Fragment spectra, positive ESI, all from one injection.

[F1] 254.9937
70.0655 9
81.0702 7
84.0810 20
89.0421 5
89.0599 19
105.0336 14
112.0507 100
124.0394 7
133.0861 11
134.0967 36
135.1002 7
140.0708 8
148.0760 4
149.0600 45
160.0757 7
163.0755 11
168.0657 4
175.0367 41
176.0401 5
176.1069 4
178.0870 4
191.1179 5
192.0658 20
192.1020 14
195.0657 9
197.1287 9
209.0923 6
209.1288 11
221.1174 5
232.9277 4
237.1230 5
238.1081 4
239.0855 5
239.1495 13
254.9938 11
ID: Precursor loses SO3 to 175.0367. Retention time: 0.9 min.

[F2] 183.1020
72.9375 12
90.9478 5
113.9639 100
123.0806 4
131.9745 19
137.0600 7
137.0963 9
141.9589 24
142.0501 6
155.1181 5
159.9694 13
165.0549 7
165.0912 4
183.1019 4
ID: Likely inorganic or metal-containing ion. Retention time: 1.0 min.

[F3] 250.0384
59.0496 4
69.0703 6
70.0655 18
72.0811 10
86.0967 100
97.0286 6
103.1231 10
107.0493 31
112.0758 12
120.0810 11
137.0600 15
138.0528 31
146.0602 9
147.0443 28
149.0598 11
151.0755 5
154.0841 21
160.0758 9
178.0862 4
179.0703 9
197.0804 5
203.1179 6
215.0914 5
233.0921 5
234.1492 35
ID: Low-mass fragments fit 112.0758 C6H10NO+, 107.0493 C7H7O+, 97.0286 C5H5O2+, 72.0811 C4H10N+, 70.0655 C4H8N+, 69.0703 C5H9+. Retention time: 0.9 min.

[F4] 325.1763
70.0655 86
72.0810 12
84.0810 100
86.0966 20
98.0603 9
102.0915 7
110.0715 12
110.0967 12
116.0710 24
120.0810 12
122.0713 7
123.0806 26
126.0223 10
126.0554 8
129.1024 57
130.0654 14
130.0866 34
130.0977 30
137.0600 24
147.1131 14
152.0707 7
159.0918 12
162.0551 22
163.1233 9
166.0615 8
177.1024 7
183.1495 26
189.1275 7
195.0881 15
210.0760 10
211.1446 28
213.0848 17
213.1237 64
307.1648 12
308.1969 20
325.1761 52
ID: Ion C16H25N2O5+, likely [M+H]+ of C16H24N2O5; structure open. Class: Carboxylic acids and derivatives. Retention time: 1.0 min.
Assigned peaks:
- 325.1761 = precursor
- 307.1648 = C16H23N2O4+
- 213.1237 = C10H17N2O3+
- 211.1446 = C11H19N2O2+
- 210.0760 = C10H12NO4+
- 189.1275 = C13H17O+
- 183.1495 = C10H19N2O+
- 177.1024 = C10H13N2O+
- 163.1233 = C10H15N2+
- 162.0551 = C9H8NO2+
- 159.0918 = C10H11N2+
- 152.0707 = C8H10NO2+
- 147.1131 = C6H15N2O2+
- 137.0600 = C8H9O2+
- 130.0866 = C6H12NO2+
- 130.0654 = C9H8N+
- 129.1024 = C6H13N2O+
- 126.0554 = C6H8NO2+
- 123.0806 = C8H11O+
- 120.0810 = C8H10N+
- 116.0710 = C5H10NO2+
- 110.0967 = C7H12N+
- 102.0915 = C5H12NO+
- 98.0603 = C5H8NO+
- 86.0966 = C5H12N+
- 84.0810 = C5H10N+
- 72.0810 = C4H10N+
- 70.0655 = C4H8N+
Candidates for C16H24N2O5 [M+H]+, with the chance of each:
- 9% COc1cc(CCC(=O)NC(CCCCN)C(=O)O)ccc1O (in silico)
- 3% COc1ccc(CCC(=O)NC(CCCCN)C(=O)O)cc1O (in silico)
- 88% something else

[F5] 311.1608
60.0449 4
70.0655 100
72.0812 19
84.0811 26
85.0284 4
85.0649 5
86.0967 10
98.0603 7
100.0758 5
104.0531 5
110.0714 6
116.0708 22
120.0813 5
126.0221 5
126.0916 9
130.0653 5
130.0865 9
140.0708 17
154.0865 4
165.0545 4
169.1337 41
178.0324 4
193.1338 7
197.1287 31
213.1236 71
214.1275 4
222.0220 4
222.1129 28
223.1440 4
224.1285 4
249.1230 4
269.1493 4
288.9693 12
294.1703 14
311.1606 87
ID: Tentative composition C15H23N2O5+. Retention time: 1.0 min.
Assigned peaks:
- 311.1606 = precursor
- 269.1493 = C13H21N2O4+
- 249.1230 = C13H17N2O3+
- 224.1285 = C12H18NO3+
- 223.1440 = C12H19N2O2+
- 222.1129 = C12H16NO3+
- 213.1236 = C10H17N2O3+
- 197.1287 = C10H17N2O2+
- 193.1338 = C11H17N2O+
- 169.1337 = C9H17N2O+
- 165.0545 = C9H9O3+
- 154.0865 = C8H12NO2+
- 140.0708 = C7H10NO2+
- 130.0865 = C6H12NO2+
- 130.0653 = C9H8N+
- 126.0916 = C7H12NO+
- 120.0813 = C8H10N+
- 116.0708 = C5H10NO2+
- 100.0758 = C5H10NO+
- 98.0603 = C5H8NO+
- 86.0967 = C5H12N+
- 85.0649 = C5H9O+
- 85.0284 = C4H5O2+
- 84.0811 = C5H10N+
- 72.0812 = C4H10N+
- 70.0655 = C4H8N+
- 60.0449 = C2H6NO+

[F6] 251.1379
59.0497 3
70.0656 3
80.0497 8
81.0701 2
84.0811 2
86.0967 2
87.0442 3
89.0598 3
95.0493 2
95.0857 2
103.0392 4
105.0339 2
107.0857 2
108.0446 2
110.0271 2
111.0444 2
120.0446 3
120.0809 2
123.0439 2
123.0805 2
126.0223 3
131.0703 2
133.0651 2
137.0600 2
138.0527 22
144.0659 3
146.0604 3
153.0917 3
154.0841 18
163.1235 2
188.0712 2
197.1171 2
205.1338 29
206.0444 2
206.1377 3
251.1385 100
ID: Low-mass fragments fit 163.1235 C10H15N2+, 144.0659 C6H10NO3+, 137.0600 C8H9O2+, 131.0703 C6H11O3+, 123.0805 C8H11O+, 123.0439 C7H7O2+, 120.0809 C8H10N+, 111.0444 C6H7O2+, 108.0446 C6H6NO+, 107.0857 C8H11+, 103.0392 C4H7O3+, 95.0857 C7H11+, 95.0493 C6H7O+, 89.0598 C4H9O2+, 87.0442 C4H7O2+, 86.0967 C5H12N+, 84.0811 C5H10N+, 81.0701 C6H9+, 80.0497 C5H6N+, 70.0656 C4H8N+. Retention time: 1.1 min.

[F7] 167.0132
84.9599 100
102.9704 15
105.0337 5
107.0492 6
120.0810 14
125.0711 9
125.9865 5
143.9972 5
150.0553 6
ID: Reads as calcium adduct ion (CaC5H7N2O2+). Retention time: 1.0 min.

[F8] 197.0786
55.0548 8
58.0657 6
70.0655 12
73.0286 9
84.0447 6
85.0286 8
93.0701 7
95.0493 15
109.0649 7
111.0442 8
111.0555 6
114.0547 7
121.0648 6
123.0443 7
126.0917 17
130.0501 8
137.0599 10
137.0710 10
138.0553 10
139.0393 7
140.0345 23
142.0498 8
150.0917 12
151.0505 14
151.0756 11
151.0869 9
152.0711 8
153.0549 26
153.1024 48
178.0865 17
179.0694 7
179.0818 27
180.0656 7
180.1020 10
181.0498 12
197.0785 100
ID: Low-mass fragments fit 153.0549 C8H9O3+, 152.0711 C8H10NO2+, 151.0869 C8H11N2O+, 142.0498 C6H8NO3+, 140.0345 C6H6NO3+, 139.0393 C7H7O3+, 138.0553 C7H8NO2+, 137.0710 C7H9N2O+, 130.0501 C5H8NO3+, 123.0443 C7H7O2+, 85.0286 C4H5O2+, 73.0286 C3H5O2+, 58.0657 C3H8N+, 55.0548 C4H7+. Retention time: 0.9 min.

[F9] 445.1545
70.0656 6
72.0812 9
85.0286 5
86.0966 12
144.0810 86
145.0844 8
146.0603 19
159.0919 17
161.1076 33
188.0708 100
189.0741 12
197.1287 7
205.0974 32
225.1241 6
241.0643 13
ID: Formula candidates: C21H25N4O5S+ (100% of fragment height). The first would be C21H24N4O5S as [M+H]+. Under C21H25N4O5S+: main product ions: 225.1241 C11H17N2O3+, 205.0974 C11H13N2O2+, 197.1287 C10H17N2O2+, 188.0708 C11H10NO2+, 161.1076 C10H13N2+, 159.0919 C10H11N2+, 146.0603 C9H8NO+, 144.0810 C10H10N+, 86.0966 C5H12N+, 85.0286 C4H5O2+, 72.0812 C4H10N+, 70.0656 C4H8N+. Retention time: 1.0 min.

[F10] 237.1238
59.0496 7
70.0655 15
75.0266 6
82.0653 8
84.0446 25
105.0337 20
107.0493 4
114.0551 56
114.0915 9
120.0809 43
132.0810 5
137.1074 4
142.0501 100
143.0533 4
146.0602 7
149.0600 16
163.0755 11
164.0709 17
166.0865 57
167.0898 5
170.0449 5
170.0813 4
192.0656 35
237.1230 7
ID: Tentatively Ala-phe, CC(N)C(=O)NC(Cc1ccccc1)C(=O)O or a related isomer (C12H16N2O3, [M+H]+). Class: Carboxylic acids and derivatives. Retention time: 1.0 min.
Assigned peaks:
- 237.1230 = precursor
- 192.0656 = C10H10NO3+
- 170.0813 = C8H12NO3+
- 166.0865 = C9H12NO2+
- 164.0709 = C9H10NO2+
- 163.0755 = C10H11O2+
- 149.0600 = C9H9O2+
- 146.0602 = C9H8NO+
- 142.0501 = C6H8NO3+
- 137.1074 = C8H13N2+
- 132.0810 = C9H10N+
- 120.0809 = C8H10N+
- 114.0915 = C6H12NO+
- 114.0551 = C5H8NO2+
- 107.0493 = C7H7O+
- 105.0337 = C7H5O+
- 84.0446 = C4H6NO+
- 82.0653 = C5H8N+
- 70.0655 = C4H8N+
- 59.0496 = C3H7O+
Candidates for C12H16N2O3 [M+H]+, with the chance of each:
- 10% Ala-phe, CC(N)C(=O)NC(Cc1ccccc1)C(=O)O
- 90% something else

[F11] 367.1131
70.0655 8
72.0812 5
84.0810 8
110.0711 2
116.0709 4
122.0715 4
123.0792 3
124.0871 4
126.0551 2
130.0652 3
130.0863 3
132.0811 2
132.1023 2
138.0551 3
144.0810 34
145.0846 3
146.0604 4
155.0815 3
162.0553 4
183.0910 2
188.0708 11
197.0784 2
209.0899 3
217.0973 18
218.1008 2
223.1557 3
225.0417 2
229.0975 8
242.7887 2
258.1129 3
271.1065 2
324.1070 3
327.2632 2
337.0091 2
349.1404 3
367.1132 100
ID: Low-mass fragments fit 155.0815 C7H11N2O2+, 144.0810 C10H10N+, 138.0551 C7H8NO2+, 132.1023 C6H14NO2+, 132.0811 C9H10N+, 130.0863 C6H12NO2+, 130.0652 C9H8N+, 126.0551 C6H8NO2+, 124.0871 C6H10N3+, 122.0715 C6H8N3+, 116.0709 C5H10NO2+, 110.0711 C5H8N3+, 84.0810 C5H10N+, 72.0812 C4H10N+, 70.0655 C4H8N+. Retention time: 1.1 min.

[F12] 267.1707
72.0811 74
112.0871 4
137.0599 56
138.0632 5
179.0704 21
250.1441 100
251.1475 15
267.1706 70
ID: [M+H]+ of C14H22N2O3, probably COc1cc(CCC(=O)NCCCCN)ccc1O. Class: Phenols. Retention time: 0.9 min.
Assigned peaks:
- 267.1706 = precursor
- 250.1441 = C14H20NO3+
- 179.0704 = C10H11O3+ (piece *C(=O)CCc1ccc(O)c(OC)c1)
- 137.0599 = C8H9O2+ (piece *Cc1ccc(O)c(OC)c1)
- 72.0811 = C4H10N+ (piece *CCCCN)
Candidates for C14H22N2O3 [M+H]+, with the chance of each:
- 76% COc1cc(CCC(=O)NCCCCN)ccc1O
- 24% something else

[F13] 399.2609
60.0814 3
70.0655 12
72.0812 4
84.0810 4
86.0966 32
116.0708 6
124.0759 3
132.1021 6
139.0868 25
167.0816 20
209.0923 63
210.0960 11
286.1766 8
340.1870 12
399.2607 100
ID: Formula candidates: C19H35N4O5+ (89% of fragment height). Precursor loses C3H9N to 340.1870. Low-mass fragments fit 167.0816 C8H11N2O2+, 139.0868 C7H11N2O+, 132.1021 C6H14NO2+, 116.0708 C5H10NO2+, 86.0966 C5H12N+, 84.0810 C5H10N+, 72.0812 C4H10N+, 70.0655 C4H8N+. Retention time: 1.1 min.

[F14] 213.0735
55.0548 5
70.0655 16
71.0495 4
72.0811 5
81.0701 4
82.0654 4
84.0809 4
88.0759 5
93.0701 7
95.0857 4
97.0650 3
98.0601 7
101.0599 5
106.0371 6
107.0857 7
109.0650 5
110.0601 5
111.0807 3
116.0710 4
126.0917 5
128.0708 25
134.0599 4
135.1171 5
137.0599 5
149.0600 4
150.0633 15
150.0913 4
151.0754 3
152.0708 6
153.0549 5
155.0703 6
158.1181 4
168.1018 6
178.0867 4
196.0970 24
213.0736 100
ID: Low-mass fragments fit 134.0599 C8H8NO+, 111.0807 C7H11O+, 110.0601 C6H8NO+, 101.0599 C5H9O2+, 97.0650 C6H9O+, 82.0654 C5H8N+, 81.0701 C6H9+, 71.0495 C4H7O+, 70.0655 C4H8N+, 55.0548 C4H7+. Retention time: 1.0 min.

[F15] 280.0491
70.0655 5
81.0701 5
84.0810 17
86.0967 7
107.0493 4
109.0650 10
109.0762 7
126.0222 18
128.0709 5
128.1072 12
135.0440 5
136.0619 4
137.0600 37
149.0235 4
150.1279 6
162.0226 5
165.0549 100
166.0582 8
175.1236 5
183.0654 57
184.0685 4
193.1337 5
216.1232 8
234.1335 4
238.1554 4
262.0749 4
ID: Tentative composition C9H14NO7S+. Retention time: 0.9 min.
Assigned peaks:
- 183.0654 = C9H11O4+
- 162.0226 = C5H8NO3S+
- 149.0235 = C8H5O3+
- 137.0600 = C8H9O2+
- 135.0440 = C8H7O2+
- 109.0650 = C7H9O+
- 107.0493 = C7H7O+
- 81.0701 = C6H9+
Candidates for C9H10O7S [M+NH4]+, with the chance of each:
- 14% 3-(3-hydroxy-5-sulfooxyphenyl)propanoic acid, O=C(O)CCc1cc(O)cc(OS(=O)(=O)O)c1
- 6% 3-(3,5-dihydroxyphenyl)-1-propanoic acid sulphate, O=C(CCc1cc(O)cc(O)c1)OS(=O)(=O)O
- 80% something else

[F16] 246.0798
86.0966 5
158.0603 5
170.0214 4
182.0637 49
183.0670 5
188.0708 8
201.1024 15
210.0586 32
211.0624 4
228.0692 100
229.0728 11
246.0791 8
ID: Ion C10H16NO4S+, likely [M+H]+ of C10H15NO4S; structure open. Retention time: 1.0 min.
Assigned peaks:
- 246.0791 = precursor
- 228.0692 = C10H14NO3S+
- 210.0586 = C10H12NO2S+
- 182.0637 = C9H12NOS+
- 158.0603 = C10H8NO+
- 86.0966 = C5H12N+

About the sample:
Source: Mus musculus
Instrument: Q Exactive
Preparation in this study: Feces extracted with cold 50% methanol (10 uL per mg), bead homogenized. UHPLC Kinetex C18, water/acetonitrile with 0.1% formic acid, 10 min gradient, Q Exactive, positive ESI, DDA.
Method: C18 positive mode DDA Q Exactive
Material: feces
Project: Maternal Infant Mouse Antibiotics
